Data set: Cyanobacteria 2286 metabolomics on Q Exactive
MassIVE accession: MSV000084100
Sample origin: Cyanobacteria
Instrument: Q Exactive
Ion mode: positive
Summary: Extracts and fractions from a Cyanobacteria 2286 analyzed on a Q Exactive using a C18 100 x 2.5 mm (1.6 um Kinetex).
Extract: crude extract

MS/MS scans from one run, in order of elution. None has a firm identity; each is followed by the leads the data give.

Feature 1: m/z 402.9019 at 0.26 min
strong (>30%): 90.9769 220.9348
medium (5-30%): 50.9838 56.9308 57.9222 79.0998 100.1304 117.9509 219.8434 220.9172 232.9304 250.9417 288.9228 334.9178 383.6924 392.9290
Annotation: Reads as inorganic or metal-containing ion. Confidence 0.80.

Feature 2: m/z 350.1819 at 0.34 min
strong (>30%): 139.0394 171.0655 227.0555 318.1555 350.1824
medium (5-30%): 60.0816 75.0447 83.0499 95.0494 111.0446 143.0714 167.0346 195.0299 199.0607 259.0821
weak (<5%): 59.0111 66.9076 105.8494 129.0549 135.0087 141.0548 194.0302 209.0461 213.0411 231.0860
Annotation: Mass differences fit CH4O to 318.1555. By mass alone: 143.0714 C7H11O3+, 111.0446 C6H7O2+, 83.0499 C5H7O+, 75.0447 C3H7O2+, 60.0816 C3H10N+.

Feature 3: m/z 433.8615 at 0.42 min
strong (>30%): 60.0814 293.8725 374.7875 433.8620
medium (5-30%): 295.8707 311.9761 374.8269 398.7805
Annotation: Reads as inorganic or metal-containing ion. Confidence 0.80.

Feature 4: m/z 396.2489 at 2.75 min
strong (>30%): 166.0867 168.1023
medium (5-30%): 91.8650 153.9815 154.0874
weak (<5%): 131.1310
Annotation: By mass alone: 154.0874 C8H12NO2+. Candidate ion formulas, none certain: C20H34N3O5+, score 0.17.

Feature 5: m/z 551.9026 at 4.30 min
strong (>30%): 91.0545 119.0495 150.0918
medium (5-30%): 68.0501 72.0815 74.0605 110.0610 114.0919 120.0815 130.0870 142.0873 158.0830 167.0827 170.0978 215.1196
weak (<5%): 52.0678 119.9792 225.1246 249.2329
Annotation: By mass alone: 170.0978 C12H12N+, 142.0873 C7H12NO2+, 130.0870 C6H12NO2+, 120.0815 C8H10N+, 114.0919 C6H12NO+, 110.0610 C6H8NO+, 91.0545 C7H7+, 74.0605 C3H8NO+, 72.0815 C4H10N+, 68.0501 C4H6N+. Often a marker: 91.0545 (benzyl or tropylium); isomers are possible.

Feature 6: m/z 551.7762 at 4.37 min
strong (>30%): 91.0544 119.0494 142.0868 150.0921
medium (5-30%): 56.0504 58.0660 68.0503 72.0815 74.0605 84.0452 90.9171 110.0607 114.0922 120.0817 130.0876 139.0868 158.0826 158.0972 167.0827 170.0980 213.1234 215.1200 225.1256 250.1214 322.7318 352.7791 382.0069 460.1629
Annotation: By mass alone: 158.0972 C11H12N+, 150.0921 C9H12NO+, 142.0868 C7H12NO2+, 120.0817 C8H10N+, 114.0922 C6H12NO+, 110.0607 C6H8NO+, 91.0544 C7H7+, 84.0452 C4H6NO+, 74.0605 C3H8NO+, 72.0815 C4H10N+, 68.0503 C4H6N+, 58.0660 C3H8N+, 56.0504 C3H6N+. Often a marker: 120.0817 (phenylalanine immonium), 91.0544 (benzyl or tropylium); isomers are possible.

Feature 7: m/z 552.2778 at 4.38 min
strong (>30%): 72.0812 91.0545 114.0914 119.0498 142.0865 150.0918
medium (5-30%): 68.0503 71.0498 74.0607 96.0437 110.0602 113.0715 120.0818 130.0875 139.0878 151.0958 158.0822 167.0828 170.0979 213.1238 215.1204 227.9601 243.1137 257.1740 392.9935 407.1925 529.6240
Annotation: By mass alone: 170.0979 C12H12N+, 158.0822 C7H12NO3+, 139.0878 C7H11N2O+, 130.0875 C6H12NO2+, 120.0818 C8H10N+, 113.0715 C5H9N2O+, 91.0545 C7H7+, 74.0607 C3H8NO+, 72.0812 C4H10N+, 71.0498 C4H7O+, 68.0503 C4H6N+. Often a marker: 120.0818 (phenylalanine immonium), 91.0545 (benzyl or tropylium); isomers are possible.

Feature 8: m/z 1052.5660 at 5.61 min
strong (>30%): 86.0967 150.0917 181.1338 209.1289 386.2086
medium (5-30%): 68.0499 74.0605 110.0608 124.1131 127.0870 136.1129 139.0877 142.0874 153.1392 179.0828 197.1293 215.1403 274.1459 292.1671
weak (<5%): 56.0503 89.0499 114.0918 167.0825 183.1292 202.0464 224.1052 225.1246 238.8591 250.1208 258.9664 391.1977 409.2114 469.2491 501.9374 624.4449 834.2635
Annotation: By mass alone: 153.1392 C9H17N2+, 142.0874 C7H12NO2+, 139.0877 C7H11N2O+, 136.1129 C9H14N+, 124.1131 C8H14N+, 110.0608 C6H8NO+, 86.0967 C5H12N+, 74.0605 C3H8NO+, 68.0499 C4H6N+. Often a marker: 86.0967 (leucine or isoleucine immonium); isomers are possible.

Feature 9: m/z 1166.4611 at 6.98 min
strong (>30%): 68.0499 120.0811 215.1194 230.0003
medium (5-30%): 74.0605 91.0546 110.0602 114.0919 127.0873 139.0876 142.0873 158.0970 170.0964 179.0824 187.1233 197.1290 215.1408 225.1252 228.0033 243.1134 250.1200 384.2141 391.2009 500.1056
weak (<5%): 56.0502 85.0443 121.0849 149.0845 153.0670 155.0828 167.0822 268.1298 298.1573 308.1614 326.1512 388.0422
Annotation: By mass alone: 170.0964 C12H12N+, 158.0970 C11H12N+, 142.0873 C7H12NO2+, 139.0876 C7H11N2O+, 127.0873 C6H11N2O+, 120.0811 C8H10N+, 114.0919 C6H12NO+, 91.0546 C7H7+, 74.0605 C3H8NO+, 68.0499 C4H6N+. Often a marker: 120.0811 (phenylalanine immonium); isomers are possible.

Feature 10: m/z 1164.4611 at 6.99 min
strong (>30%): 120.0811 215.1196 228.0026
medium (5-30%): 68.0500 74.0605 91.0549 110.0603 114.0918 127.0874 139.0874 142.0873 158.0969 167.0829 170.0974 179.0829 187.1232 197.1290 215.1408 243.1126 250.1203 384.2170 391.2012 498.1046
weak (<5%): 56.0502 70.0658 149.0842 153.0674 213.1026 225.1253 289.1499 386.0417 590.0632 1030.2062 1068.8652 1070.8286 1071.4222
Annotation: By mass alone: 170.0974 C12H12N+, 158.0969 C11H12N+, 142.0873 C7H12NO2+, 139.0874 C7H11N2O+, 127.0874 C6H11N2O+, 120.0811 C8H10N+, 114.0918 C6H12NO+, 91.0549 C7H7+, 74.0605 C3H8NO+, 68.0500 C4H6N+. Often a marker: 120.0811 (phenylalanine immonium); isomers are possible.

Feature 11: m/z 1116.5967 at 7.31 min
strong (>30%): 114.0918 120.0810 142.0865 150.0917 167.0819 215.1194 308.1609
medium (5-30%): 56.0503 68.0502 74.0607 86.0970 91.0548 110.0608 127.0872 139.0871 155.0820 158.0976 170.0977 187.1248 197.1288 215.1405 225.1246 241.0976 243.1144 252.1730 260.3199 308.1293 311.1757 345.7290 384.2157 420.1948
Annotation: By mass alone: 170.0977 C12H12N+, 158.0976 C11H12N+, 139.0871 C7H11N2O+, 127.0872 C6H11N2O+, 120.0810 C8H10N+, 110.0608 C6H8NO+, 91.0548 C7H7+, 86.0970 C5H12N+, 74.0607 C3H8NO+, 68.0502 C4H6N+, 56.0503 C3H6N+. Often a marker: 120.0810 (phenylalanine immonium); isomers are possible.

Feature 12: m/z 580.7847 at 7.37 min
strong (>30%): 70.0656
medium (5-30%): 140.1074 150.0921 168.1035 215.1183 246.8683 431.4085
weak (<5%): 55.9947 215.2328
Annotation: By mass alone: 150.0921 C9H12NO+, 70.0656 C4H8N+. Often a marker: 70.0656 (proline immonium); isomers are possible.

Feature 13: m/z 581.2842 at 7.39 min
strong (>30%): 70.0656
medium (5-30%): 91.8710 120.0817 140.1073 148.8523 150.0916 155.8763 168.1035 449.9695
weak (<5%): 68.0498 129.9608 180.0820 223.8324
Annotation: By mass alone: 120.0817 C8H10N+, 70.0656 C4H8N+. Often a marker: 70.0656 (proline immonium); isomers are possible.

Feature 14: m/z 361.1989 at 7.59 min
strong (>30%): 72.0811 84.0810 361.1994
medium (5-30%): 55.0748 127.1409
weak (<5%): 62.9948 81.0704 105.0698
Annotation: By mass alone: 105.0698 C8H9+, 84.0810 C5H10N+, 81.0704 C6H9+, 72.0811 C4H10N+. Often a marker: 84.0810 (lysine or pipecolate immonium); isomers are possible.

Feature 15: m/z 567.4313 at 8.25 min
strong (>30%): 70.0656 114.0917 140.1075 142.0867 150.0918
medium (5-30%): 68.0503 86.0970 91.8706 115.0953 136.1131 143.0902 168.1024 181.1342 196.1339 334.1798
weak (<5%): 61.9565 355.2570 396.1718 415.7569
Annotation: By mass alone: 140.1075 C8H14NO+, 136.1131 C9H14N+, 86.0970 C5H12N+, 70.0656 C4H8N+, 68.0503 C4H6N+. Often a marker: 86.0970 (leucine or isoleucine immonium), 70.0656 (proline immonium); isomers are possible.

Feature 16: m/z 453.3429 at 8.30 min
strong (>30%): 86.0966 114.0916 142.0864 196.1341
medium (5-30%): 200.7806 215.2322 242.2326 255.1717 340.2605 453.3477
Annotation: By mass alone: 86.0966 C5H12N+. Often a marker: 86.0966 (leucine or isoleucine immonium); isomers are possible. Candidate ion formulas, none certain: C24H45N4O4+, score 0.29.
